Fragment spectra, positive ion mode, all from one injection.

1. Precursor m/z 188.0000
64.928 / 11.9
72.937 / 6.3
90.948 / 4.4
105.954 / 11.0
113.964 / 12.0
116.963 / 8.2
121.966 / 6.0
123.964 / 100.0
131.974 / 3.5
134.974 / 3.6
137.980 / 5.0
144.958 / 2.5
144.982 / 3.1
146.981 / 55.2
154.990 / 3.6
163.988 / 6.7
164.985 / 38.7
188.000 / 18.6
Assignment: Likely inorganic or metal-containing ion. Retention 508 s.

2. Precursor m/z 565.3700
67.054 / 1.9 C5H7+
69.070 / 1.9 C5H9+
71.086 / 3.2 C5H11+
81.070 / 6.3 C6H9+
83.086 / 2.2 C6H11+
93.071 / 2.2 C7H9+
95.085 / 6.0 C7H11+
97.101 / 1.8 C7H13+
109.101 / 7.5 C8H13+
111.044 / 2.3 C6H7O2+
129.055 / 2.0 C6H9O3+
135.116 / 2.0 C10H15+
189.236 / 1.8
309.278 / 6.2
310.282 / 2.0
339.251 / 3.1 C18H36NaO4+
340.253 / 3.7
565.371 / 100.0 precursor
Assignment: Likely formula C30H54O8 ([M+Na]+, ion C30H54NaO8+). Another ion of the same compound would help confirm this. Retention 502 s.

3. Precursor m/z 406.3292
57.070 / 7.4 C4H9+
71.086 / 7.8 C5H11+
81.070 / 4.6 C6H9+
83.086 / 3.2
89.060 / 23.6
95.086 / 9.5 C7H11+
109.101 / 3.3
119.086 / 2.7
121.101 / 3.5
133.086 / 4.3
135.117 / 3.3
195.124 / 3.2
360.324 / 100.0 C22H43NNaO+ (loss of CH2O2)
361.328 / 10.1
388.327 / 3.1
390.220 / 4.6
391.225 / 4.0
406.330 / 99.6 precursor
Assignment: Best ion formula, uncertain: C23H45NNaO3+. Another ion of the same compound would help confirm this. Retention 499 s.

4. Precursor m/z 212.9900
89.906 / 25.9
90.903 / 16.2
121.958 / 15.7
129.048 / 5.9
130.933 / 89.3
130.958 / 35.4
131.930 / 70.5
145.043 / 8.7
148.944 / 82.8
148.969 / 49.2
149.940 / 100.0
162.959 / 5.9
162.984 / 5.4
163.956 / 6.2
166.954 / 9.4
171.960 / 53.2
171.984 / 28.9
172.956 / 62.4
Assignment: Likely inorganic or metal-containing ion. Retention 504 s.

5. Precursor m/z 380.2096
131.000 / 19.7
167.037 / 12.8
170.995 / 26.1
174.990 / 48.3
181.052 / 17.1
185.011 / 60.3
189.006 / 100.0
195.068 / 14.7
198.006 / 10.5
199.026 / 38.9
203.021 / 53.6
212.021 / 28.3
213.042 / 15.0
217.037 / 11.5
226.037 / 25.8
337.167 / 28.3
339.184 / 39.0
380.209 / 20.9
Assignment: Likely metal adduct ion. Retention 503 s.

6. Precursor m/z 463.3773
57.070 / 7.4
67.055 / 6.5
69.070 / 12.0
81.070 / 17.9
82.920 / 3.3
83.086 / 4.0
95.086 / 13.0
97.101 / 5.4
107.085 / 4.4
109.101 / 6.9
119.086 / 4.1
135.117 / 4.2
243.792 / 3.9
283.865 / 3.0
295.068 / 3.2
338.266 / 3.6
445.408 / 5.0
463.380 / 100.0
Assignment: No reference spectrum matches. Tentative formulas, best first: C29H51O4+ (69% of fragment height). If right, neutral C29H50O4, [M+H]+. Assuming C29H51O4+: peaks explained: 135.117 C10H15+, 119.086 C9H11+, 109.101 C8H13+, 107.085 C8H11+, 97.101 C7H13+, 95.086 C7H11+, 83.086 C6H11+, 81.070 C6H9+, 69.070 C5H9+, 67.055 C5H7+, 57.070 C4H9+. Retention 506 s.

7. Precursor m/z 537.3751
67.055 / 4.9 C5H7+
69.070 / 6.6 C5H9+
81.070 / 19.8 C6H9+
83.086 / 8.7 C6H11+
88.897 / 4.4
95.086 / 7.4 C7H11+
107.085 / 4.7 C8H11+
111.037 / 5.4
111.044 / 9.0 C6H7O2+
121.101 / 6.7 C9H13+
225.111 / 22.1 C10H18NaO4+
282.278 / 6.1
335.255 / 8.7 C19H36NaO3+
401.141 / 4.7
407.761 / 5.5
431.459 / 4.7
496.294 / 20.1
537.376 / 100.0 precursor
Assignment: Best ion formula, uncertain: C29H54NaO7+. Retention 507 s.

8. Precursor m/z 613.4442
55.055 / 5.3 C4H7+
56.063 / 3.5
59.050 / 8.9 C3H7O+
80.948 / 4.9
81.070 / 8.4 C6H9+
82.968 / 4.6
95.086 / 5.7 C7H11+
101.018 / 5.0
133.086 / 5.3
163.150 / 4.7
247.132 / 6.6
268.787 / 4.9
317.208 / 8.6 C18H30NaO3+
335.219 / 20.4 C18H32NaO4+
613.444 / 100.0 precursor
Assignment: Best ion formula, uncertain: C36H62NaO6+. Retention 501 s.

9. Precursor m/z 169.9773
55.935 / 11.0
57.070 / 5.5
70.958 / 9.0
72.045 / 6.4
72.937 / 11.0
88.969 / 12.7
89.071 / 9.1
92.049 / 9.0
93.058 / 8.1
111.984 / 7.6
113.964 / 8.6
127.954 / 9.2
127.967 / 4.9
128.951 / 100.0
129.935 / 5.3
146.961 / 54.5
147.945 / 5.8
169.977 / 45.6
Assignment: Likely inorganic or metal-containing ion. Retention 508 s.

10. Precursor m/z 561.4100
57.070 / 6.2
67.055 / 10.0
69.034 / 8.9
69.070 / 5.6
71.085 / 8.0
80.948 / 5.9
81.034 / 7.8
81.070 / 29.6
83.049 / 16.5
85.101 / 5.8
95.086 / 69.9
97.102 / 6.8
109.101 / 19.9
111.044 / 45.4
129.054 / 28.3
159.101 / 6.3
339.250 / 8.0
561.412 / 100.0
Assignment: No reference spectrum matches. Tentative formulas, best first: C29H57N2O8+ (90% of fragment height). Small ions: 129.054 C6H9O3+, 111.044 C6H7O2+, 109.101 C8H13+, 97.102 C7H13+, 95.086 C7H11+, 85.101 C6H13+, 83.049 C5H7O+, 81.070 C6H9+, 81.034 C5H5O+, 71.085 C5H11+, 69.070 C5H9+, 69.034 C4H5O+, 67.055 C5H7+, 57.070 C4H9+. Retention 503 s.

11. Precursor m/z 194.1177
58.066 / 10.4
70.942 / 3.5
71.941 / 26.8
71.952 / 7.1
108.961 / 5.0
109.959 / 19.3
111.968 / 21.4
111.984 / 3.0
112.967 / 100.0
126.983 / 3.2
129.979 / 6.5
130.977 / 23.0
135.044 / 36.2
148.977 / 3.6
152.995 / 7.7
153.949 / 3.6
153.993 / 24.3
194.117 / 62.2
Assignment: The ion is C11H16NO2+. A better scan would help confirm this. Some main peaks are unassigned, so the spectrum may be mixed. Retention 504 s.

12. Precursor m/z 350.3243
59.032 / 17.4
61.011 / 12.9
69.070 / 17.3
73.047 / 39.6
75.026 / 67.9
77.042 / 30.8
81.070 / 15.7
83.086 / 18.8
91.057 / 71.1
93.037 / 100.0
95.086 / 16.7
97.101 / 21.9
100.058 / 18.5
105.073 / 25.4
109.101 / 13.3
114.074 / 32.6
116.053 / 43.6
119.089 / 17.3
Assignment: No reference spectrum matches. No formula scored well. Small ions: 109.101 C8H13+, 97.101 C7H13+, 95.086 C7H11+, 83.086 C6H11+, 81.070 C6H9+, 69.070 C5H9+. Retention 504 s.

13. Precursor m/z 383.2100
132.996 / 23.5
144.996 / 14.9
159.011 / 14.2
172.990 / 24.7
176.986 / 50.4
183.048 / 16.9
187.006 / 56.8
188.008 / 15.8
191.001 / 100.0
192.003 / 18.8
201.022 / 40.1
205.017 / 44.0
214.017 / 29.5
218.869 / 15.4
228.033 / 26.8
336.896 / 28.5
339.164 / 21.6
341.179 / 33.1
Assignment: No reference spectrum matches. Tentative formulas, best first: C17H35O7S+ (60% of fragment height). Retention 504 s.

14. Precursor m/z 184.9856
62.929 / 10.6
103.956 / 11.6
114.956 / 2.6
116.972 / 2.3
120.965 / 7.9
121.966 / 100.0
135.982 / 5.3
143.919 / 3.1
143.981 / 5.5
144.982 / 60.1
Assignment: Likely inorganic or metal-containing ion. Retention 500 s.

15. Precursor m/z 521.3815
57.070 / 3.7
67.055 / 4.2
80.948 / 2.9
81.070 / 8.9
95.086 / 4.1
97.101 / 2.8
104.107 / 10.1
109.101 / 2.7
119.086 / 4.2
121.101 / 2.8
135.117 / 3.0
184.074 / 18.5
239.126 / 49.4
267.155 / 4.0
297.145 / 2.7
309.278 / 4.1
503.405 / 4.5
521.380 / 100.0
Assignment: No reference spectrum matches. No formula scored well. Small ions: 135.117 C10H15+, 121.101 C9H13+, 119.086 C9H11+, 109.101 C8H13+, 104.107 C5H14NO+, 97.101 C7H13+, 95.086 C7H11+, 81.070 C6H9+, 67.055 C5H7+, 57.070 C4H9+. Retention 504 s.

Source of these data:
Organism: Mus musculus
Acquired on: Q Exactive
Strain: C57BL/6N
Material: serum
Health: healthy
Method: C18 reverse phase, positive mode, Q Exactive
Extract: methanol-water (4:1)
Treatment: control (no sleep deprivation)
Project: ONR Primary - plasma
Keywords: sleep, GNPS, plasma, metabolomics
